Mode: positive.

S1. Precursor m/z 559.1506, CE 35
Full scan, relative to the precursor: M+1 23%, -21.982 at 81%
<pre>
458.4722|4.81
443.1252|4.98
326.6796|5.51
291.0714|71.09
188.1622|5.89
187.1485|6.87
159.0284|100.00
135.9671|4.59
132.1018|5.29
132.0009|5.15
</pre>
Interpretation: Ion formula probably C20H24N8NaO10+. This ion alone may not settle the call. (p = 0.85). Eluted at 4.0 min.
Peak assignments: m/z 132.1018 C6H14NO2+; m/z 159.0284 C5H4N4NaO+; m/z 187.1485 C14H19+; m/z 291.0714 C10H12N4NaO5+

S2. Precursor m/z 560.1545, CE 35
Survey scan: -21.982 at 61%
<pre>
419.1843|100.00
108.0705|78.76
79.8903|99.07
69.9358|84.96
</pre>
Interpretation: Ion formula probably C20H24N8NaO10+. The selected precursor is its M+1 isotope peak. Eluted at 4.0 min.

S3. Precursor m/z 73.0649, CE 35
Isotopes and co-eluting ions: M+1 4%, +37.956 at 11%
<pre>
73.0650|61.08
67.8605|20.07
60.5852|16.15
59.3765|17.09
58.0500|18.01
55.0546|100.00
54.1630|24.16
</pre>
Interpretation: The ion is C4H9O+. (p = 1.00). Eluted at 4.0 min.
Ranked candidates for C4H8O [M+H]+: 2-methylpropanal, CC(C)C=O 14%; Butanone, CCC(C)=O 8%; Butanal, CCCC=O 4%; other 74%
Peak assignments: m/z 55.0546 C4H7+ (loss of H2O); m/z 73.0650 C4H9O+ (precursor)

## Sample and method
Source: Vibrio cholerae
MS platform: Thermo Fusion Orbitrap
Strain: N16961 background
Material: bacterial cells
Method: rp pos
Title: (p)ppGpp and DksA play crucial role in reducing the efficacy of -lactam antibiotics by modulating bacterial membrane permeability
